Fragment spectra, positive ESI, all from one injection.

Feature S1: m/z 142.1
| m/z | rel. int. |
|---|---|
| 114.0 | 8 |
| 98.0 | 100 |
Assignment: Best ion formula, uncertain: C6H12N3O+. Retention time: 16.3 min. Energy setting: 35.

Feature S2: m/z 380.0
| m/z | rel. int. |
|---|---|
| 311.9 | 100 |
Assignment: Reads as inorganic or metal-containing ion. This scan alone may not settle the call. Retention time: 16.7 min. Energy setting: 35.

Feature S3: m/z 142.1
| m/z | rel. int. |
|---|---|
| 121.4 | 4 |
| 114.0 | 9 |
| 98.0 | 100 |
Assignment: Best ion formula, uncertain: C6H12N3O+. This scan alone may not settle the call. Retention time: 15.1 min. Energy setting: 35.

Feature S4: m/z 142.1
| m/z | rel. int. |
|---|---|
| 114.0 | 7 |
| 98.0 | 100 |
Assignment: Best ion formula, uncertain: C6H12N3O+. This scan alone may not settle the call. Retention time: 16.4 min. Energy setting: 35.

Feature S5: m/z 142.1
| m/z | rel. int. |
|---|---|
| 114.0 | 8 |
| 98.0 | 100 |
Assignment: Best ion formula, uncertain: C6H12N3O+. This scan alone may not settle the call. Retention time: 15.2 min. Energy setting: 35.

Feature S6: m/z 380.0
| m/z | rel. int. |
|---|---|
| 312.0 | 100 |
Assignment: Reads as inorganic or metal-containing ion. This scan alone may not settle the call. Retention time: 16.9 min. Energy setting: 35.

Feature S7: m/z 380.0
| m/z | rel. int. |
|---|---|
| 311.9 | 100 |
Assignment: Reads as inorganic or metal-containing ion. This scan alone may not settle the call. Retention time: 16.3 min. Energy setting: 35.

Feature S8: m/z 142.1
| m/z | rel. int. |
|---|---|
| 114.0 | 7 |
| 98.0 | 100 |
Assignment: Composition C6H12N3O+; not identified further. This scan alone may not settle the call. Retention time: 16.4 min. Energy setting: 35.

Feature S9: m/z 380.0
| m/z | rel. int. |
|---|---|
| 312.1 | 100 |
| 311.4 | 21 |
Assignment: Reads as inorganic or metal-containing ion. This scan alone may not settle the call. Retention time: 16.8 min. Energy setting: 35.

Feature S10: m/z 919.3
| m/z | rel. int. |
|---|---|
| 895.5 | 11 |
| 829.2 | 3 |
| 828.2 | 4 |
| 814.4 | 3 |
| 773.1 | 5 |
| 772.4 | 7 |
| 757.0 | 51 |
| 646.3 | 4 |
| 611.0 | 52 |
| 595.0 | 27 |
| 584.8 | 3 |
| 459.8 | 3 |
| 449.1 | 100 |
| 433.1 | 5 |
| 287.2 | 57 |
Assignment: Best ion formula, uncertain: C39H51O25+. Retention time: 15.9 min. Energy setting: 35.
Possible structures for C39H50O25 [M+H]+ (probability): 0.11 CC1OC(OCC2OC(Oc3c(-c4ccc(O)cc4)oc4cc(OC5OC(CO)C(O)C(O)C5O)cc(O)c4c3=O)C(O)C(OC3OC(CO)C(O)C(O)C3O)C2O)C(O)C(O)C1O | 0.04 CC1OC(OCC2OC(OC3C(Oc4c(-c5ccc(O)c(O)c5)oc5cc(OC6OC(C)C(O)C(O)C6O)cc(O)c5c4=O)OC(CO)C(O)C3O)C(O)C(O)C2O)C(O)C(O)C1O | 0.03 CC1OC(OCC2OC(Oc3c(-c4ccc(O)cc4)oc4cc(OC5OC(CO)C(O)C(O)C5O)cc(O)c4c3=O)C(O)C(O)C2OC2OC(CO)C(O)C(O)C2O)C(O)C(O)C1O | 0.82 none of these

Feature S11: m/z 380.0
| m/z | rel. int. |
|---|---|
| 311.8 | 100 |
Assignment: Reads as inorganic or metal-containing ion. This scan alone may not settle the call. Retention time: 16.4 min. Energy setting: 35.

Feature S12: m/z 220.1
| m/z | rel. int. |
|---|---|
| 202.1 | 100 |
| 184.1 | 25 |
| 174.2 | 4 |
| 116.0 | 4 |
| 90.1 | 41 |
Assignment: Composition C9H18NO5+; not identified further. This scan alone may not settle the call. Retention time: 15.3 min. Energy setting: 35.

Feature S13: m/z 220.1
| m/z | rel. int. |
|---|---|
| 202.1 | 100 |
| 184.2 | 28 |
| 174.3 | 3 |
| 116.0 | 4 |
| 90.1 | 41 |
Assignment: Composition C9H18NO5+; not identified further. This scan alone may not settle the call. Retention time: 15.3 min. Energy setting: 35.

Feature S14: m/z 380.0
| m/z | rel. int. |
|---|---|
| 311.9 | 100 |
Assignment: Reads as inorganic or metal-containing ion. This scan alone may not settle the call. Retention time: 16.7 min. Energy setting: 35.

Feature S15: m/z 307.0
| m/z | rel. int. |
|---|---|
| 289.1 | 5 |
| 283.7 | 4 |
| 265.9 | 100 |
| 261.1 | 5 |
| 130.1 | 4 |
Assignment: Reads as inorganic or metal-containing ion. This scan alone may not settle the call. Retention time: 16.0 min. Energy setting: 35.

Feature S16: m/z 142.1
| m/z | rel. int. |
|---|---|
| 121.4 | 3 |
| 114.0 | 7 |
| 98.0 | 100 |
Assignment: Best ion formula, uncertain: C6H12N3O+. This scan alone may not settle the call. The spectrum may be mixed. Retention time: 16.0 min. Energy setting: 35.

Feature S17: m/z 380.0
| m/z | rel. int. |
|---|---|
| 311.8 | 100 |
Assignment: Reads as inorganic or metal-containing ion. This scan alone may not settle the call. Retention time: 16.5 min. Energy setting: 35.

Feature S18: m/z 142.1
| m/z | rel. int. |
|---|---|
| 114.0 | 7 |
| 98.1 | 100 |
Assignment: Best ion formula, uncertain: C6H12N3O+. Retention time: 16.1 min. Energy setting: 35.

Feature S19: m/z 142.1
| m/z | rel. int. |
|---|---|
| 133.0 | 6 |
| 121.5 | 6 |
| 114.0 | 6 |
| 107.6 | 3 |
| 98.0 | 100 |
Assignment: Composition C6H12N3O+; not identified further. This scan alone may not settle the call. The spectrum may be mixed. Retention time: 15.3 min. Energy setting: 35.

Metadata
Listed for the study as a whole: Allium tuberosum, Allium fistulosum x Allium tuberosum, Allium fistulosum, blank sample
Mass spectrometer: LTQ-FT (Thermo Fisher Scientific)
This injection: cultivar: Kinumidori; tissue: leaf; organism: Allium tuberosum
Data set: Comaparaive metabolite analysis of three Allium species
